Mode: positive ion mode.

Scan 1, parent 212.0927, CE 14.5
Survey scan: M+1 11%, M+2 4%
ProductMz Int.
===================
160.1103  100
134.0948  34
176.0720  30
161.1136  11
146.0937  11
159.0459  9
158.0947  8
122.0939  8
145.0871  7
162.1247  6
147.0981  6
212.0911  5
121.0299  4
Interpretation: Mass differences fit 2 H2O to 176.0720. Small ions: 158.0947 C11H12N+, 134.0948 C9H12N+. Formula: undetermined. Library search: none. Retention time: 1039 s.

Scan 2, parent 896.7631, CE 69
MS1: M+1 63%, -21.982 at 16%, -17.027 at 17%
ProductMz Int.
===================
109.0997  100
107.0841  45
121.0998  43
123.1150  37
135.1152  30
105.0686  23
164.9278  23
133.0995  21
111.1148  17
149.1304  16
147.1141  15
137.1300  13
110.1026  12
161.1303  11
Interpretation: Ion formula probably C57H102NO6+. Retention time: 1052 s.
Assigned peaks: m/z 105.0686 C8H9+ | m/z 107.0841 C8H11+ | m/z 109.0997 C8H13+ | m/z 121.0998 C9H13+ | m/z 123.1150 C9H15+ | m/z 133.0995 C10H13+ | m/z 135.1152 C10H15+ | m/z 149.1304 C11H17+ | m/z 161.1303 C12H17+

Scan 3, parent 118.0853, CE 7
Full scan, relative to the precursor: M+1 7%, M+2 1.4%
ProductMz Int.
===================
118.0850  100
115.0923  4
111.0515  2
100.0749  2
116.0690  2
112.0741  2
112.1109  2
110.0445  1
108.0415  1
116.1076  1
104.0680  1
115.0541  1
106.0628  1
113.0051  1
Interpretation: Ion formula probably C5H12NO2+. Retention time: 1037 s.

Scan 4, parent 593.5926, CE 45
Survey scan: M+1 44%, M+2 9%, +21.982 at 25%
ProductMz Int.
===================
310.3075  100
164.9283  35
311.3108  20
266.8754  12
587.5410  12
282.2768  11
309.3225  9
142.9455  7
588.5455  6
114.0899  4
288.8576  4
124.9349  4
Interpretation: Ion formula probably C38H77N2O2+. Confidence 0.58. Retention time: 1029 s.
Structure candidates for C38H76N2O2 [M+H]+, most likely first: CCCCCCCCCCCCCCCCCC(=O)NCCNC(=O)CCCCCCCCCCCCCCCCC, p=20% | N-(2-aminoethyl)-N-octadecanoyloctadecanamide, CCCCCCCCCCCCCCCCCC(=O)N(CCN)C(=O)CCCCCCCCCCCCCCCCC, p=6% | none of these, p=74%
Assigned peaks: m/z 114.0899 C6H12NO+ | m/z 282.2768 C18H36NO+ | m/z 309.3225 C20H41N2+ | m/z 310.3075 C20H40NO+

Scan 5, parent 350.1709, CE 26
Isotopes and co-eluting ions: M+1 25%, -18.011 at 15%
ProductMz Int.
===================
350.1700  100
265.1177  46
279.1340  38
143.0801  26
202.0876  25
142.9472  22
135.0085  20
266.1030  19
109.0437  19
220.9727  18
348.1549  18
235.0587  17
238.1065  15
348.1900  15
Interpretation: Small ions: 143.0801 C6H11N2O2+. Formula: undetermined. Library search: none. Retention time: 1068 s.

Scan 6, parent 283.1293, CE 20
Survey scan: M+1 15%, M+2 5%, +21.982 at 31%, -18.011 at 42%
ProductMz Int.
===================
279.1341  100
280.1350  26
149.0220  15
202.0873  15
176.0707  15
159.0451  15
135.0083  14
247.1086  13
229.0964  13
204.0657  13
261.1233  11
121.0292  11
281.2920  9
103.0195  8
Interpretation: Ion formula probably C10H23N2O5S+. This scan alone may not settle the call. Much of the strong signal is not assigned to this ion. Retention time: 1060 s.

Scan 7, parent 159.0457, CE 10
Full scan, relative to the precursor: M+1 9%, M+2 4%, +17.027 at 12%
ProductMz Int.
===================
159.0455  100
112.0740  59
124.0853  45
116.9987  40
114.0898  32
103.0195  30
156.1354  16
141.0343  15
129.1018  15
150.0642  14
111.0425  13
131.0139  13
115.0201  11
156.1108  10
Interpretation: Mass differences fit H2O to 141.0343, C2H4 to 131.0139, C3H6 to 116.9987, CH4S to 111.0425. Formula: undetermined. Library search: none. Retention time: 1069 s.

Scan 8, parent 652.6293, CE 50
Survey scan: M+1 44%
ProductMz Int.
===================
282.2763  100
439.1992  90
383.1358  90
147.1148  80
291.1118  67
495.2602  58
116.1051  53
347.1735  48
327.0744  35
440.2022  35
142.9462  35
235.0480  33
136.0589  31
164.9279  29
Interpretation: Small ions: 147.1148 C11H15+. Formula: undetermined. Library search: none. Retention time: 1022 s.

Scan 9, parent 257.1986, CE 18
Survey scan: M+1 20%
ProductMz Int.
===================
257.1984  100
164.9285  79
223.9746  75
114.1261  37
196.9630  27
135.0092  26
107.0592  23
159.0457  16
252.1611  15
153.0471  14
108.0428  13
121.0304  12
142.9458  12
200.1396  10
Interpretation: Small ions: 114.1261 C7H16N+, 107.0592 C6H7N2+. Formula: undetermined. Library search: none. Retention time: 1045 s.

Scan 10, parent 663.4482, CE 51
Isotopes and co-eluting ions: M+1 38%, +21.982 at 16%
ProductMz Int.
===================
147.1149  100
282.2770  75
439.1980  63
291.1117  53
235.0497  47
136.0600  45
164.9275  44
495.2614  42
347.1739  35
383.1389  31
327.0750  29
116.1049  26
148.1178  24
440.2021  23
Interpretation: Tentatively Tris(2,4-di-tert-butylphenyl)phosphate, CC(C)(C)c1ccc(OP(=O)(Oc2ccc(C(C)(C)C)cc2C(C)(C)C)Oc2ccc(C(C)(C)C)cc2C(C)(C)C)c(C(C)(C)C)c1 or a related isomer (C42H63O4P, [M+H]+). Retention time: 1028 s.

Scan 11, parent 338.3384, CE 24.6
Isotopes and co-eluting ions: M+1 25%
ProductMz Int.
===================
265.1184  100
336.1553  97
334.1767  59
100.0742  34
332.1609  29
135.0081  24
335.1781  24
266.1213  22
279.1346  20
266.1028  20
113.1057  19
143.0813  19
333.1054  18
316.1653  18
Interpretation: Ion formula probably C22H44NO+. This scan alone may not settle the call. Much of the strong signal is not assigned to this ion. Retention time: 1062 s.

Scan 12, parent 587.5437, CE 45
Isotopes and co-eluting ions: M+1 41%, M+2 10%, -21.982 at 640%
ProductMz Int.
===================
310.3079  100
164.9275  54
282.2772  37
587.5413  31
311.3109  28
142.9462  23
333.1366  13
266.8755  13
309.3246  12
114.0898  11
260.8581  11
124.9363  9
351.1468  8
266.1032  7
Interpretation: Tentatively N-[2-(hexadecanoylamino)ethyl]octadecanamide, CCCCCCCCCCCCCCCCCC(=O)NCCNC(=O)CCCCCCCCCCCCCCC or a related isomer (C36H72N2O2, [M+Na]+). Another ion of the same compound would help confirm this. Confidence 0.61. Retention time: 1020 s.
Assigned peaks: m/z 114.0898 C6H12NO+ | m/z 282.2772 C18H36NO+ | m/z 309.3246 C20H41N2+ | m/z 310.3079 C20H40NO+ | m/z 587.5413 C36H72N2NaO2+ (precursor)

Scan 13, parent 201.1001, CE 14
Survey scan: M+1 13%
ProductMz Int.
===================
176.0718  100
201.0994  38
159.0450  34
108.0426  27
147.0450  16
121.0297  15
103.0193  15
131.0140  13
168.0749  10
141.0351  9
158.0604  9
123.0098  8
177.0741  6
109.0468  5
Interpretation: Ion formula probably C12H13N2O+. This spectrum alone may not be enough to confirm it. Much of the strong signal is not assigned to this ion. Retention time: 1036 s.

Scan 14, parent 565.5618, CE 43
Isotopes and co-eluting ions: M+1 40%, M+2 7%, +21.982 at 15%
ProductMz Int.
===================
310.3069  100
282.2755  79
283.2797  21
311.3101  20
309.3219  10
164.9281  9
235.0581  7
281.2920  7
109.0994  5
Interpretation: Tentatively N-[2-(hexadecanoylamino)ethyl]octadecanamide, CCCCCCCCCCCCCCCCCC(=O)NCCNC(=O)CCCCCCCCCCCCCCC or a related isomer (C36H72N2O2, [M+H]+). Likely class: Fatty Acyls. Confidence 0.65. Retention time: 1057 s.
Structure candidates for C36H72N2O2 [M+H]+, most likely first: N-[2-(hexadecanoylamino)ethyl]octadecanamide, CCCCCCCCCCCCCCCCCC(=O)NCCNC(=O)CCCCCCCCCCCCCCC, p=65% | none of these, p=35%
Assigned peaks: m/z 109.0994 C8H13+ | m/z 281.2920 C18H37N2+ | m/z 282.2755 C18H36NO+ | m/z 310.3069 C20H40NO+

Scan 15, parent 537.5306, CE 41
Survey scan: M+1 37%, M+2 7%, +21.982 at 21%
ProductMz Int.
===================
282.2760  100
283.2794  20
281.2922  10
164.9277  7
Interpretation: Tentatively N-[2-(hexadecanoylamino)ethyl]hexadecanamide, CCCCCCCCCCCCCCCC(=O)NCCNC(=O)CCCCCCCCCCCCCCC or a related isomer (C34H68N2O2, [M+H]+). Likely class: Fatty Acyls. This scan alone may not settle the call. Confidence 0.61. Retention time: 1051 s.
Structure candidates for C34H68N2O2 [M+H]+, most likely first: N-[2-(hexadecanoylamino)ethyl]hexadecanamide, CCCCCCCCCCCCCCCC(=O)NCCNC(=O)CCCCCCCCCCCCCCC, p=61% | 2-hexyl-N-[2-(2-hexyldecanoylamino)ethyl]decanamide, CCCCCCCCC(CCCCCC)C(=O)NCCNC(=O)C(CCCCCC)CCCCCCCC, p=3% | none of these, p=36%
Assigned peaks: m/z 281.2922 C18H37N2+ | m/z 282.2760 C18H36NO+

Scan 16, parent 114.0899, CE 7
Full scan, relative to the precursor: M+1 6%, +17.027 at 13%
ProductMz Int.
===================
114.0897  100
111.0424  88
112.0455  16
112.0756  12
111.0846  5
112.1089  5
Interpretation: Ion formula probably C6H12NO+. Possibly formed in the source. Retention time: 1045 s.

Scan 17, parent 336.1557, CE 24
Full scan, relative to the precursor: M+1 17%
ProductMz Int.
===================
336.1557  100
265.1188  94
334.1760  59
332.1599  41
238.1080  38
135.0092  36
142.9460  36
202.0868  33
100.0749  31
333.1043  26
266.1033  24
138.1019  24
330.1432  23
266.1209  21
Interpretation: Formula: undetermined. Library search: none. Retention time: 1020 s.

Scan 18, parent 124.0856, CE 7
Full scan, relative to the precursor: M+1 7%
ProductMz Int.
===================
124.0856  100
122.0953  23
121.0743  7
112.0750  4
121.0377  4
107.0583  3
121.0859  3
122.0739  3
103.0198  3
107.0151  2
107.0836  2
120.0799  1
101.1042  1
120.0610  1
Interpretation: Ion formula probably C6H10N3+. This spectrum alone may not be enough to confirm it. Retention time: 1070 s.

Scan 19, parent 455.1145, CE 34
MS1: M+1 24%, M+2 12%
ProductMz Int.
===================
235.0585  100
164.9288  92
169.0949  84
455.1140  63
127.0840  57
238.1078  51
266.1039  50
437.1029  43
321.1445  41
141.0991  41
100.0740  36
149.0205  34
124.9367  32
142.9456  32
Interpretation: Mass differences fit H2O to 437.1029. Formula: undetermined. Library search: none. Retention time: 1051 s.

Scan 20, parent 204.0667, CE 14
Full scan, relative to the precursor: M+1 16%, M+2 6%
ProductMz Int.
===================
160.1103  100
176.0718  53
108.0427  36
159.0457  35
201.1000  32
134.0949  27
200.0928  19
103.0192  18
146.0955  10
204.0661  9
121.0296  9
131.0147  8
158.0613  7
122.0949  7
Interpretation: Mass differences fit CO to 176.0718, CH3NO to 159.0457. Small ions: 122.0949 C8H12N+. Formula: undetermined. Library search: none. Retention time: 1044 s.

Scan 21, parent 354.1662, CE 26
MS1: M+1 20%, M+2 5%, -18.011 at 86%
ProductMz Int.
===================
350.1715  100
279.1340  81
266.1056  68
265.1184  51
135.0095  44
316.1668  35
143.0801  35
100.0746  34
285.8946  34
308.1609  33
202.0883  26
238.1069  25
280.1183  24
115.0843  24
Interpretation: Mass differences fit CH2O2 to 308.1609, C2H5NO2 to 279.1340. Small ions: 143.0801 C6H11N2O2+. Formula: undetermined. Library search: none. Retention time: 1021 s.

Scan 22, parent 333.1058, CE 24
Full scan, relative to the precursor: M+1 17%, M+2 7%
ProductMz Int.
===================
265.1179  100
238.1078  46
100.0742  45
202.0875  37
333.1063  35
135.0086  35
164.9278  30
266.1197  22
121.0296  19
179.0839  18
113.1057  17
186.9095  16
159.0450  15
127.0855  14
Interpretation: Small ions: 113.1057 C6H13N2+. Formula: undetermined. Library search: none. Retention time: 1044 s.

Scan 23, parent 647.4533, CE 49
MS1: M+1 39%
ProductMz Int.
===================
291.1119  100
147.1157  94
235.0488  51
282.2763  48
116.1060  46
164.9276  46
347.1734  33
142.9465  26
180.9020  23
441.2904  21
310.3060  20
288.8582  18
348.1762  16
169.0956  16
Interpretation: Ion formula probably C42H64O3P+. This spectrum alone may not be enough to confirm it. Retention time: 1028 s.

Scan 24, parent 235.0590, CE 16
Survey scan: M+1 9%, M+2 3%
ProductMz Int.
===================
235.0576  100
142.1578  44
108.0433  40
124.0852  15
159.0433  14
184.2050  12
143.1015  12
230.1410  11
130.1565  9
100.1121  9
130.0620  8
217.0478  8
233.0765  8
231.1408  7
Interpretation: Mass differences fit H2O to 217.0478. Small ions: 124.0852 C6H10N3+. Formula: undetermined. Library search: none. Retention time: 1063 s.

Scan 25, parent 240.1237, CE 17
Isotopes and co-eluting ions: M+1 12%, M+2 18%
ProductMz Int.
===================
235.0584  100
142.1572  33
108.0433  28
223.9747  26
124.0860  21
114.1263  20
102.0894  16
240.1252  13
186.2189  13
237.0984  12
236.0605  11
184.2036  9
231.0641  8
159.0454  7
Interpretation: Small ions: 142.1572 C9H20N+, 114.1263 C7H16N+. Formula: undetermined. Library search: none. Retention time: 1054 s.

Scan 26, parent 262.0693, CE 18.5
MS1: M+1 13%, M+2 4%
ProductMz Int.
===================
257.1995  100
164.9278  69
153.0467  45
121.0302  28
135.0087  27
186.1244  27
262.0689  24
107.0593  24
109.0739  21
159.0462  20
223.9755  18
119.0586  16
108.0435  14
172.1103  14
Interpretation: Small ions: 119.0586 C7H7N2+, 107.0593 C6H7N2+. Formula: undetermined. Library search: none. Retention time: 1044 s.

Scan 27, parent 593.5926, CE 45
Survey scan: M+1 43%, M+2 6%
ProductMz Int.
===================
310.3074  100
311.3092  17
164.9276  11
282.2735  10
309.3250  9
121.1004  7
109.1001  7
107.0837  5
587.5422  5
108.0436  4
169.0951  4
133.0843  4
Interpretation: Likely formula C38H76N2O2 ([M+H]+, ion C38H77N2O2+). Confidence 0.70. Retention time: 1071 s.
Structure candidates for C38H76N2O2 [M+H]+, most likely first: CCCCCCCCCCCCCCCCCC(=O)NCCNC(=O)CCCCCCCCCCCCCCCCC, p=11% | none of these, p=89%
Assigned peaks: m/z 107.0837 C8H11+ | m/z 108.0436 C6H6NO+ | m/z 109.1001 C8H13+ | m/z 121.1004 C9H13+ | m/z 309.3250 C20H41N2+ | m/z 310.3074 C20H40NO+

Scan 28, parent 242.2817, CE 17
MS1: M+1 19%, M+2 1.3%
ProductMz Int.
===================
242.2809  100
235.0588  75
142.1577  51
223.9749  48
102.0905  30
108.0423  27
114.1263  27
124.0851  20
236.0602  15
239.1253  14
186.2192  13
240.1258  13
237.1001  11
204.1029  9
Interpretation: Ion formula probably C16H36N+. This scan alone may not settle the call. Much of the strong signal is not assigned to this ion. Retention time: 1043 s.

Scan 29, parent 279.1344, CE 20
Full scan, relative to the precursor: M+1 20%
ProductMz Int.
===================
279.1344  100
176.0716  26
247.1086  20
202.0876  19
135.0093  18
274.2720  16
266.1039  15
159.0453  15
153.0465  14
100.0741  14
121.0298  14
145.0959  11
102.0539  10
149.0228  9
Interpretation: Mass differences fit CH4O to 247.1086. Candidate ion formulas, none certain: C11H23N2O4S+ 0.71. The first would be C11H22N2O4S as [M+H]+. Under C11H23N2O4S+: fragment formulas: 247.1086 C10H19N2O3S+, 202.0876 C9H16NO2S+, 176.0716 C7H14NO2S+, 159.0453 C7H11O2S+, 153.0465 C7H9N2S+, 149.0228 C8H5O3+, 145.0959 C6H13N2O2+, 121.0298 C4H9O2S+, 102.0539 C4H8NO2+, 100.0741 C5H10NO+. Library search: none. Retention time: 1016 s.

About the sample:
Source: Homo sapiens
Acquired on: Agilent 6550 QTOF
Material: follicular fluid
Clinical group: unexplained infertility
Method: HILIC positive mode
Run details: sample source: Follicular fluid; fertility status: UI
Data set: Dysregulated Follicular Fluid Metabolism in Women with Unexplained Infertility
